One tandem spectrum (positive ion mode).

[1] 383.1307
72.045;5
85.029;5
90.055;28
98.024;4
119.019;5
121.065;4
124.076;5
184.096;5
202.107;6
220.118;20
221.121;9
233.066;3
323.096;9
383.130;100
Fragments with one fitting formula: 124.076 C7H10NO+, 121.065 C8H9O+, 98.024 C4H4NO2+, 90.055 C3H8NO2+, 85.029 C4H5O2+, 72.045 C3H6NO+. Formula candidates: C14H27N2O6S2+, score 0.17. Collision energy 27.5.

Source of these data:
Organism listed for the study: Cycas revoluta
Instrument: Q Exactive
Dataset: Reference metabolome of Cycas revoluta, several tissues, redundant spectra removed
